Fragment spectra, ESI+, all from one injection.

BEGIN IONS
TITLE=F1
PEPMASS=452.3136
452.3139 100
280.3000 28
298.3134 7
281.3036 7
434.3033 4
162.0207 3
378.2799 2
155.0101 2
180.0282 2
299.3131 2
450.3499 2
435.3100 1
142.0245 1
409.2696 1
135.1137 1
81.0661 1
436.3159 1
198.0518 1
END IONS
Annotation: A weak lead: LPE O-17:1, C22H46NO6P, [M+H]+. Elutes at 8.3 min.
Peak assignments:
- 155.0101: C3H8O5P+
- 280.3000: C19H38N+ (loss of C3H9O6P)
- 409.2696: C20H42O6P+ (loss of C2H5N)
- 434.3033: C22H45NO5P+ (loss of H2O)
- 452.3139: precursor

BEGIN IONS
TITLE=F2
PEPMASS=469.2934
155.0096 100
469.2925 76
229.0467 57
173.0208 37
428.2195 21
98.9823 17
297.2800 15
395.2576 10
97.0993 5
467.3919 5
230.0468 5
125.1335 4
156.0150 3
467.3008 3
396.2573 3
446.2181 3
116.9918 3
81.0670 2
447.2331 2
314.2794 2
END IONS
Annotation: A weak lead: LPG O-16:1, C22H45O8P, [M+H]+. This scan alone may not settle the call. Elutes at 8.3 min.
Peak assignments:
- 155.0096: C3H8O5P+
- 173.0208: C3H10O6P+
- 229.0467: C6H14O7P+
- 469.2925: precursor

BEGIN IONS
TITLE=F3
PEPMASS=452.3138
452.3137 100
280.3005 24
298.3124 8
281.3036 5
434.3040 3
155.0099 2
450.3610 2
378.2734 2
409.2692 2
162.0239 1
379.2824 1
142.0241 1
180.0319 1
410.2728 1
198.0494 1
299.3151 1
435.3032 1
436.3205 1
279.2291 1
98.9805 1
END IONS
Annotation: Best ion formula, uncertain: C22H47NO6P+. This scan alone may not settle the call. Elutes at 8.3 min.

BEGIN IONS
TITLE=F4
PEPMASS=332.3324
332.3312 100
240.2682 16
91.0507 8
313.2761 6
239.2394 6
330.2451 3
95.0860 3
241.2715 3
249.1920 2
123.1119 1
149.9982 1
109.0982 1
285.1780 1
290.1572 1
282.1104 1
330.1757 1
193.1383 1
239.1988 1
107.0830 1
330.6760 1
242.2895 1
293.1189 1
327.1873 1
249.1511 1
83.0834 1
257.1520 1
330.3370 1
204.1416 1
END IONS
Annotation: [M]+ of C23H42N; a weak lead is Benzyl-dimethyl-tetradecylammonium, CCCCCCCCCCCCCC[N+](C)(C)Cc1ccccc1 or something close to it. Elutes at 8.3 min.

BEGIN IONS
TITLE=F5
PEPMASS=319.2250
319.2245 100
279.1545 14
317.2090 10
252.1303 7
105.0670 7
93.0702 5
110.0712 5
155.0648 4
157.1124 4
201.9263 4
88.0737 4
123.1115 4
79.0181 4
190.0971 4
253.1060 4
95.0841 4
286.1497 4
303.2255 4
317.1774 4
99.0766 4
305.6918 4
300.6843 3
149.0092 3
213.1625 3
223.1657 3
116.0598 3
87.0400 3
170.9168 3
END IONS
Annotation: Best ion formula, uncertain: C20H31O3+. This scan alone may not settle the call. Elutes at 8.3 min.

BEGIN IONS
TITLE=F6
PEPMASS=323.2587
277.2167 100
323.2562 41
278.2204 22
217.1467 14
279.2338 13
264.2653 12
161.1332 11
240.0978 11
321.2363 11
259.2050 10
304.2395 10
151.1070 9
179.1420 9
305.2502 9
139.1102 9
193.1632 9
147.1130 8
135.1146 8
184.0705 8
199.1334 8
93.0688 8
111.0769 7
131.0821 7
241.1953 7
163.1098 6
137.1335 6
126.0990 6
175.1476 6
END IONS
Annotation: Composition C20H35O3+; not identified further. Elutes at 8.3 min.

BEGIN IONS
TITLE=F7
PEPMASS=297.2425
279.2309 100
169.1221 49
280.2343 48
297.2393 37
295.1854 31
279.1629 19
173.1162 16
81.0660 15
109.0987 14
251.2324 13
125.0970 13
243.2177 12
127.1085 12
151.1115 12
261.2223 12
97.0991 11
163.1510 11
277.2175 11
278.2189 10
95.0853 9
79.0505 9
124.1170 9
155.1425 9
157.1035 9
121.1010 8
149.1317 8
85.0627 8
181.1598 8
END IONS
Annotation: Composition C18H33O3+; not identified further. Elutes at 8.3 min.

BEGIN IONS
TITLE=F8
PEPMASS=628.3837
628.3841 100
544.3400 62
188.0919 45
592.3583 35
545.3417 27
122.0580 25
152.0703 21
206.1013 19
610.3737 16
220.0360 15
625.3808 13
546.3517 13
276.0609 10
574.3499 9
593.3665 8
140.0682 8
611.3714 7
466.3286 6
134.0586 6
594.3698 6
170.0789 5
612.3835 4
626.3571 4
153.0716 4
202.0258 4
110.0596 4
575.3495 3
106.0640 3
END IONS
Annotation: Precursor loses 2 H2O to 592.3583, 3 H2O to 574.3499. Small ions: 152.0703 C8H10NO2+, 106.0640 C7H8N+. Formula candidates: C34H55NNaO8+ (score 0.20, explains 84%). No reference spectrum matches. Elutes at 8.4 min.

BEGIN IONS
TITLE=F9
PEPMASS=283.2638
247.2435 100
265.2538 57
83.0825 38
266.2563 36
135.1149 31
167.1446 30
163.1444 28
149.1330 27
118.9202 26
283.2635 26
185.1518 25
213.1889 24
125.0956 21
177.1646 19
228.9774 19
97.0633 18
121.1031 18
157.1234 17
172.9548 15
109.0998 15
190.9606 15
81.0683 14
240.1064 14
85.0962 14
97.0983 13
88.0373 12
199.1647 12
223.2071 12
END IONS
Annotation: Composition C18H35O2+; not identified further. Some main peaks are unassigned, so the spectrum may be mixed. Elutes at 8.4 min.

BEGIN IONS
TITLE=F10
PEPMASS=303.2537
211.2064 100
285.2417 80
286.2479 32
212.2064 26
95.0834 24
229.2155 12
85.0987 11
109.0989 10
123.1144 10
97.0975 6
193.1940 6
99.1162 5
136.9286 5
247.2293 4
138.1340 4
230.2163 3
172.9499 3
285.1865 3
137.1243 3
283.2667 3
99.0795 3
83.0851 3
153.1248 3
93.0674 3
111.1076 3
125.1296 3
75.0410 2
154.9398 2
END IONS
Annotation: Composition C17H35O4+; not identified further. This scan alone may not settle the call. Elutes at 8.4 min.

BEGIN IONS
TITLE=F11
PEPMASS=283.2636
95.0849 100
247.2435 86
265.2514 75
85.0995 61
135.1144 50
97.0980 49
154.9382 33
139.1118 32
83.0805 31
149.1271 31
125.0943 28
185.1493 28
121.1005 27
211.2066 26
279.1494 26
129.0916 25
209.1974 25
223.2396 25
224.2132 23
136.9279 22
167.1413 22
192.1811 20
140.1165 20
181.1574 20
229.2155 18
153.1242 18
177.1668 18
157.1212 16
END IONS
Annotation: Composition C18H35O2+; not identified further. Some main peaks are unassigned, so the spectrum may be mixed. Elutes at 8.4 min.

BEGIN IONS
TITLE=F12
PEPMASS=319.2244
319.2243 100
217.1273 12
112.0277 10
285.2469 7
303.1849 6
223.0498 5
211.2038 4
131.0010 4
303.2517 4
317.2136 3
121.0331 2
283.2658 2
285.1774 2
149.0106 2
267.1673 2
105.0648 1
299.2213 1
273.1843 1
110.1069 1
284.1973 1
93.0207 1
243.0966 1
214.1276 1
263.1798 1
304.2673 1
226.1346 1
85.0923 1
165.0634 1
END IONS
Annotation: Composition C18H32NaO3+; not identified further. Another ion of the same compound would help confirm this. Elutes at 8.4 min.

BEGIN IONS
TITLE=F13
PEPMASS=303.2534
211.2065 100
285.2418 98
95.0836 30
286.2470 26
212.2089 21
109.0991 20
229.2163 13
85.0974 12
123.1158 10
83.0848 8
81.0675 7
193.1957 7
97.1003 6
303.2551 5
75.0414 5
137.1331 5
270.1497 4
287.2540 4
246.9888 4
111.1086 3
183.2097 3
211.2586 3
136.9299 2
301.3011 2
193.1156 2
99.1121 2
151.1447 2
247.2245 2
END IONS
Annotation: Composition C17H35O4+; not identified further. This scan alone may not settle the call. Elutes at 8.4 min.

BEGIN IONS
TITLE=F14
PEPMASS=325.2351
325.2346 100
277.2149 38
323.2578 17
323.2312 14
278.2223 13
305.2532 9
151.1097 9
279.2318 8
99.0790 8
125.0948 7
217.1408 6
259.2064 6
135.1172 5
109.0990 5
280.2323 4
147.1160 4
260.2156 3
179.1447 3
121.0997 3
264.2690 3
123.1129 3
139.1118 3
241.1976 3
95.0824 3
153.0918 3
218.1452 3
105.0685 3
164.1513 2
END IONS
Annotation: Best ion formula, uncertain: C17H34NaO4+. Another ion of the same compound would help confirm this. Elutes at 8.4 min.

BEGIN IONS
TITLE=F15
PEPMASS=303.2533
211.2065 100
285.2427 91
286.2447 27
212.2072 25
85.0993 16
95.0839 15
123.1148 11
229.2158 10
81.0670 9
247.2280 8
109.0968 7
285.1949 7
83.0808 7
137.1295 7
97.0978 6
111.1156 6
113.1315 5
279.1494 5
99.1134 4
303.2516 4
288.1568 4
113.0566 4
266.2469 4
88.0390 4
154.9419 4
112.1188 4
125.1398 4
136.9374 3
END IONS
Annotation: Composition C17H35O4+; not identified further. This scan alone may not settle the call. Elutes at 8.4 min.

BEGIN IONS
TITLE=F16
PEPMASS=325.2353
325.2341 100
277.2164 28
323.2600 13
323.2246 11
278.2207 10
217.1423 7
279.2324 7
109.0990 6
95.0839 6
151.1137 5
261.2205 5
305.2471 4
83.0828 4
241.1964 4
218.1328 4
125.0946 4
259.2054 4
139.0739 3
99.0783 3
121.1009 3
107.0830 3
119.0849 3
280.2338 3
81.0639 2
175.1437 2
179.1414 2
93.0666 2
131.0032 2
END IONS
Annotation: Composition C17H34NaO4+; not identified further. Another ion of the same compound would help confirm this. Elutes at 8.4 min.

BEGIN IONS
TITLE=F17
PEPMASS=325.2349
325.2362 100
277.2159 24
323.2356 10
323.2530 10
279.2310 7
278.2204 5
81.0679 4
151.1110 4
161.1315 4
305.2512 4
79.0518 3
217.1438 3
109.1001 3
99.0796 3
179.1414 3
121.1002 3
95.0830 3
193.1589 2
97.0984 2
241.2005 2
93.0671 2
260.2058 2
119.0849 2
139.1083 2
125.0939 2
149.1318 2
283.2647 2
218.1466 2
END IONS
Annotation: Small ions: 161.1315 C12H17+, 149.1318 C11H17+, 121.1002 C9H13+, 119.0849 C9H11+, 109.1001 C8H13+. Formula: undetermined. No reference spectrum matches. Elutes at 8.5 min.

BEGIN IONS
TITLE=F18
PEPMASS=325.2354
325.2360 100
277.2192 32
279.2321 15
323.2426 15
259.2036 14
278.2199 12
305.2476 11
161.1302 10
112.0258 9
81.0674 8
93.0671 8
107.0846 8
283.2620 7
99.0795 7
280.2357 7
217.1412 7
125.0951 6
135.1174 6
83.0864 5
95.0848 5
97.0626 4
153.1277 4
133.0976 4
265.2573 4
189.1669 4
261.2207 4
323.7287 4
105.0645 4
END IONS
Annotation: Small ions: 107.0846 C8H11+, 95.0848 C7H11+. Formula: undetermined. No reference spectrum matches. Elutes at 8.5 min.

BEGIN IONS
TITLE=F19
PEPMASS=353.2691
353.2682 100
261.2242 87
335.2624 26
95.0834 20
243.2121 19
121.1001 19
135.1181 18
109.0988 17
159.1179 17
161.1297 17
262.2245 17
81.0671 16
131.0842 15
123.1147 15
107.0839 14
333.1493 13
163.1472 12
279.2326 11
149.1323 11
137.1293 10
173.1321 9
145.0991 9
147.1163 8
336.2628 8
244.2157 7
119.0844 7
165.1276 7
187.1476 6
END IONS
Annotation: Composition C21H37O4+; not identified further. This scan alone may not settle the call. Elutes at 8.5 min.

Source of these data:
Organism or sample type: Mus musculus
Acquired on: maXis
Study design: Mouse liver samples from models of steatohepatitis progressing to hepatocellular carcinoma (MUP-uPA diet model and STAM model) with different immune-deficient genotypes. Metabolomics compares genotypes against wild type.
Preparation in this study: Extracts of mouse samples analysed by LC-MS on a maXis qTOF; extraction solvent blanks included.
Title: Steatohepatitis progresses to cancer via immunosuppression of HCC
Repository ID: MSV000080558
